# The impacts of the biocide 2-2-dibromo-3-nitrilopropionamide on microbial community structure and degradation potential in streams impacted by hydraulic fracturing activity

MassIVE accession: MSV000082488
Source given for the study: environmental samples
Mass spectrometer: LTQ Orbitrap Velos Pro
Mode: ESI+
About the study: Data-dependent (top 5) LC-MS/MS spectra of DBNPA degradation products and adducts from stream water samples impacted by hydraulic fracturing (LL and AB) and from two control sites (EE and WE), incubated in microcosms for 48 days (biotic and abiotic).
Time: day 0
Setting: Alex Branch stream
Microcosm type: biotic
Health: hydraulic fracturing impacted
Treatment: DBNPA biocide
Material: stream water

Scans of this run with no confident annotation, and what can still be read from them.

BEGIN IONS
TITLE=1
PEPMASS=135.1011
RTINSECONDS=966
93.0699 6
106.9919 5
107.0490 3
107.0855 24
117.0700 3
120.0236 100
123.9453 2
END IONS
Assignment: No formula scored well. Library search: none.

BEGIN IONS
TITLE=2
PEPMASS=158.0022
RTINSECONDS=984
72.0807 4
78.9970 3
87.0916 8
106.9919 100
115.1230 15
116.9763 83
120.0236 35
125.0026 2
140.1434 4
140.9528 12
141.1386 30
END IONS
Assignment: No formula scored well. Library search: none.

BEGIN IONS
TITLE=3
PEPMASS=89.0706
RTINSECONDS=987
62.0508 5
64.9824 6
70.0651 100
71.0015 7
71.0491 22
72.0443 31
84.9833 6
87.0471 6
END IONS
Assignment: Precursor loses NH3 to 72.0443. Small ions: 72.0443 C3H6NO+. No formula scored well. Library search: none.

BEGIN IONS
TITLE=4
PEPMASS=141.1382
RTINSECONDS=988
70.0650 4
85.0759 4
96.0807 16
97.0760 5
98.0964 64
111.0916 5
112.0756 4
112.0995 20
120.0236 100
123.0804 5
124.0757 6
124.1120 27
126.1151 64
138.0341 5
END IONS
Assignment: Precursor loses NH3 to 124.1120, C2H7N to 96.0807. C8H17N2+; most likely C8H16N2 as [M+H]+. No structure assigned. (p = 0.96)

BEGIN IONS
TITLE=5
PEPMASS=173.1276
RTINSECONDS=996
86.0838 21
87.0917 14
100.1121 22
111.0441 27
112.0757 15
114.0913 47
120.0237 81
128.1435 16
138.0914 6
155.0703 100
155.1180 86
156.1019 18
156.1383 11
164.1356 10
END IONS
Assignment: Precursor loses NH3 to 156.1019, H2O to 155.1180. C8H17N2O2+; most likely C8H16N2O2 as [M+H]+. No structure assigned. Some main peaks are unassigned, so the spectrum may be mixed.

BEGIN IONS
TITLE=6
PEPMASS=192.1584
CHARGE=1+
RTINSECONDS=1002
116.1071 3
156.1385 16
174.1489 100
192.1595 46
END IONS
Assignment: Precursor loses H2O to 174.1489, 2 H2O to 156.1385. [M+H]+ of C9H21NO3; a weak lead is Triisopropanolamine, CC(O)CN(CC(C)O)CC(C)O or something close to it. Class: Organonitrogen compounds. (p = 0.61).
Chance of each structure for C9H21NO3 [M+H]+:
Triisopropanolamine, CC(O)CN(CC(C)O)CC(C)O, p=26%
none of these, p=74%

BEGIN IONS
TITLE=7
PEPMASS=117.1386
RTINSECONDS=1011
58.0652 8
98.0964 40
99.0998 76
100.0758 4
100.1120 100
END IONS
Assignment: Precursor loses NH3 to 100.1120. Small ions: 100.1120 C6H14N+, 58.0652 C3H8N+. No formula scored well. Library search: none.

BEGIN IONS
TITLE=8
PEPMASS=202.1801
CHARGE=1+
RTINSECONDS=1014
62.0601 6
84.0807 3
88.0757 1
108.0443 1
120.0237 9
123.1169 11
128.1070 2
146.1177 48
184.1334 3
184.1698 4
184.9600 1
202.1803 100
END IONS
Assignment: Precursor loses C4H8 to 146.1177. [M+H]+ of C11H23NO2; a weak lead is 4-Hydroxy-1-(2-hydroxyethyl)-2,2,6,6-tetramethylpiperidine, CC1(C)CC(O)CC(C)(C)N1CCO or something close to it. (p = 0.58).
Chance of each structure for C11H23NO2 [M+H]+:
4-Hydroxy-1-(2-hydroxyethyl)-2,2,6,6-tetramethylpiperidine, CC1(C)CC(O)CC(C)(C)N1CCO, p=36%
1-(1-hydroxyethyl)-2,2,6,6-tetramethylpiperidin-4-ol, CC(O)N1C(C)(C)CC(O)CC1(C)C, p=6%
1-(2-hydroxyethyl)-2,2,5,5-tetramethylpiperidin-4-ol, CC1(C)CN(CCO)C(C)(C)CC1O, p=5%
none of these, p=53%

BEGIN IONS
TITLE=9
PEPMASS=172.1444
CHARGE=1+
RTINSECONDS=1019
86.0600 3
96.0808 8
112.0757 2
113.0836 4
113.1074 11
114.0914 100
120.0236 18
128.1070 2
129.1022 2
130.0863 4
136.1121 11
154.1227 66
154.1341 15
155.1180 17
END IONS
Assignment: Precursor loses NH3 to 155.1180, H2O to 154.1341. C8H18N3O+; most likely C8H17N3O as [M+H]+. No structure assigned. (p = 0.84)

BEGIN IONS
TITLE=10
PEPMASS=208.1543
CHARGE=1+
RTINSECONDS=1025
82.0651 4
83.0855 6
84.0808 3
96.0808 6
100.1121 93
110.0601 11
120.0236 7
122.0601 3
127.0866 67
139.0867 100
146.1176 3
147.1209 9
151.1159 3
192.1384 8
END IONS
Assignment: Composition C9H22NO4+; not identified further. A better scan would help confirm this. Some main peaks are unassigned, so the spectrum may be mixed.

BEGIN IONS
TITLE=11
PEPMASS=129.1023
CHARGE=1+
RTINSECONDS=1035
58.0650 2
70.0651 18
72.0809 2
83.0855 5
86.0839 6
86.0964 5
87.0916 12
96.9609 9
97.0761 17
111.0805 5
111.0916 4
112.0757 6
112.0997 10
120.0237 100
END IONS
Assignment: Precursor loses CH4O to 97.0761, C2H2O to 87.0916. C6H13N2O+; most likely C6H12N2O as [M+H]+. No structure assigned. Some main peaks are unassigned, so the spectrum may be mixed.

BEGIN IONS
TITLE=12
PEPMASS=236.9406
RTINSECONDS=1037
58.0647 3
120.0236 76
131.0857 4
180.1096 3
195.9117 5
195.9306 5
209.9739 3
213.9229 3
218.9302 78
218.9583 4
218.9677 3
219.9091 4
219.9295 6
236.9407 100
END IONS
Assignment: Reads as inorganic or metal-containing ion. (p = 0.80)

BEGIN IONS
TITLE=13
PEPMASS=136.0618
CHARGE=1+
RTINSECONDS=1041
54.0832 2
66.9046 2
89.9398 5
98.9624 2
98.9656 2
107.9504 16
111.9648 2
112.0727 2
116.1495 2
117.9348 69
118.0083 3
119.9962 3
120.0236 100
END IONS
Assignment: Best ion formula, uncertain: C5H6N5+. Some main peaks are unassigned, so the spectrum may be mixed.

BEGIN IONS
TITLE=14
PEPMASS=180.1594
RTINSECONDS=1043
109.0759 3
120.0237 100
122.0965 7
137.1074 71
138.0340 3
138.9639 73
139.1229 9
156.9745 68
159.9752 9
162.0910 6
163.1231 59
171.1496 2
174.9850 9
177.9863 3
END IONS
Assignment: No formula scored well. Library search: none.

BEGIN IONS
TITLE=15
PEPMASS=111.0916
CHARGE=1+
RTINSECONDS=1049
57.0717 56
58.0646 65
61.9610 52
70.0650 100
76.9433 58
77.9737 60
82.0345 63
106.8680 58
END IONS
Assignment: Composition C6H11N2+; not identified further. Some main peaks are unassigned, so the spectrum may be mixed.

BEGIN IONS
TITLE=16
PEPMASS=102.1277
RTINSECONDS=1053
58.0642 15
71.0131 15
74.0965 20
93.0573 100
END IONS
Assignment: Precursor loses C2H4 to 74.0965. C6H16N+; most likely C6H15N as [M+H]+. No structure assigned. Some main peaks are unassigned, so the spectrum may be mixed.

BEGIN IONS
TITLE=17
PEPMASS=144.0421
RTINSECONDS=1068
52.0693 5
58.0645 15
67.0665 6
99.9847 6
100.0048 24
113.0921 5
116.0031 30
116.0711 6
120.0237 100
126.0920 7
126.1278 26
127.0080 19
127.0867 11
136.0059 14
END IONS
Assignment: No formula scored well. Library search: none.

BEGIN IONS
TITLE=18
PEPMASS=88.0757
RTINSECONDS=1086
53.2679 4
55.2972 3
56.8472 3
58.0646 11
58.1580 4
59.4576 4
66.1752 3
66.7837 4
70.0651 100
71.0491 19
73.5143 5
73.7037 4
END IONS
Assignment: Precursor loses NH3 to 71.0491, H2O to 70.0651, CH2O to 58.0646. Composition C4H10NO+; not identified further. (p = 0.91).
Chance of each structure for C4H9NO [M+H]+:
3-methylazetidin-2-ol, CC1CNC1O, p=5%
3-aminobut-3-en-2-ol, C=C(N)C(C)O, p=5%
2-(1-Aziridinyl)ethanol, OCCN1CC1, p=5%
2-aminobut-3-en-2-ol, C=CC(C)(N)O, p=4%
none of these, p=81%

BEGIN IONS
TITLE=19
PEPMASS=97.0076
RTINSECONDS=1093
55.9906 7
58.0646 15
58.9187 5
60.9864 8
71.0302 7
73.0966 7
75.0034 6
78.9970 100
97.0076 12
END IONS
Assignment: Precursor loses H2O to 78.9970. No formula scored well. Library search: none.

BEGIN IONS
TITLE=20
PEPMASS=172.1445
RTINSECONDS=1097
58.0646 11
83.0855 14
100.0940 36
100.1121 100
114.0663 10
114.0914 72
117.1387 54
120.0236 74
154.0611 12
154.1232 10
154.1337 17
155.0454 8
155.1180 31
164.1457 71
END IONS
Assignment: Precursor loses NH3 to 155.1180, H2O to 154.1337. C8H18N3O+; most likely C8H17N3O as [M+H]+. No structure assigned. (p = 0.77).
Chance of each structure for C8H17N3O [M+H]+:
CC(=N)NCCCCNC(C)=O (in silico), p=10%
none of these, p=90%

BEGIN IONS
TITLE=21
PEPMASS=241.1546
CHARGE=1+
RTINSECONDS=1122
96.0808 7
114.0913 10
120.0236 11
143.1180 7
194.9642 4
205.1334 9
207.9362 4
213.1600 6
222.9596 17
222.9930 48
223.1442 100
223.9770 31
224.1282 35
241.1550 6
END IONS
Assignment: Precursor loses NH3 to 224.1282, H2O to 223.1442. C12H21N2O3+; most likely C12H20N2O3 as [M+H]+. No structure assigned. (p = 0.86)

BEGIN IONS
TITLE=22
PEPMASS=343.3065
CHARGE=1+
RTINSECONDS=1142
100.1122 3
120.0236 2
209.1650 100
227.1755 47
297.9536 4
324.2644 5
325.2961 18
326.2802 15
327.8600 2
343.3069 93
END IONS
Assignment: Precursor loses NH3 to 326.2802, H2O to 325.2961. Composition C18H39N4O2+; not identified further.

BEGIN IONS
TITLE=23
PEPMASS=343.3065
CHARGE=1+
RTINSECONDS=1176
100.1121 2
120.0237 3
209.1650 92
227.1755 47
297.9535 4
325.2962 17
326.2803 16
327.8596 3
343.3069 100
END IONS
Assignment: Precursor loses NH3 to 326.2803, H2O to 325.2962. Composition C18H39N4O2+; not identified further.

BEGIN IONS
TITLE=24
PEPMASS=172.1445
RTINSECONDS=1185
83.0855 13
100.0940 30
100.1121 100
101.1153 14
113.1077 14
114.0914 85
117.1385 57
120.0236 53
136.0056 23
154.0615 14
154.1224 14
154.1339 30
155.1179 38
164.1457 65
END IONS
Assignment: Precursor loses NH3 to 155.1179, H2O to 154.1339. C8H18N3O+; most likely C8H17N3O as [M+H]+. No structure assigned. (p = 0.78).
Chance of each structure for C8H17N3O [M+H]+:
CC(=N)NCCCCNC(C)=O (in silico), p=10%
none of these, p=90%

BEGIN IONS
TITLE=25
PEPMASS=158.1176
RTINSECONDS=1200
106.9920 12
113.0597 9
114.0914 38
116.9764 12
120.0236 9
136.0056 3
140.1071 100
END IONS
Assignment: Precursor loses H2O to 140.1071. C8H16NO2+; most likely C8H15NO2 as [M+H]+. No structure assigned. (p = 0.89)

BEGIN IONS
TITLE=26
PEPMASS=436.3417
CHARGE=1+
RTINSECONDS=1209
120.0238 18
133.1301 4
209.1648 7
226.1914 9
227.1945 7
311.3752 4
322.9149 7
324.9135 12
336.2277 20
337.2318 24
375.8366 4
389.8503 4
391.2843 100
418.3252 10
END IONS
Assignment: Precursor loses C2H7N to 391.2843. Best ion formula, uncertain: C26H46NO4+. (p = 0.69)

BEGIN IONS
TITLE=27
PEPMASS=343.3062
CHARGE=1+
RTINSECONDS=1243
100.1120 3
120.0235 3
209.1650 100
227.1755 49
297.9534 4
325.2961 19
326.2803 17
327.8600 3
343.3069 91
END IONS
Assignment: Precursor loses NH3 to 326.2803, H2O to 325.2961. Composition C18H39N4O2+; not identified further.

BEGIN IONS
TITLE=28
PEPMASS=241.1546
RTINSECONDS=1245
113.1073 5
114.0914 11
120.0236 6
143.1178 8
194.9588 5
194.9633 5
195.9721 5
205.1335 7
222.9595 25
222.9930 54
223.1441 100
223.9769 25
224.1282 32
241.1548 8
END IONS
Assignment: Precursor loses NH3 to 224.1282, H2O to 223.1441. C12H21N2O3+; most likely C12H20N2O3 as [M+H]+. No structure assigned. (p = 0.87)

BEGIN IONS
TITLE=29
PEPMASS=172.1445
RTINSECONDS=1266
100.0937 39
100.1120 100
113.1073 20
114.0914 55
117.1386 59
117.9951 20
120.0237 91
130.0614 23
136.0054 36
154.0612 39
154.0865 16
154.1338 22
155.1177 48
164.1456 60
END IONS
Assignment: Precursor loses NH3 to 155.1177, H2O to 154.1338. C8H18N3O+; most likely C8H17N3O as [M+H]+. No structure assigned. Some main peaks are unassigned, so the spectrum may be mixed.
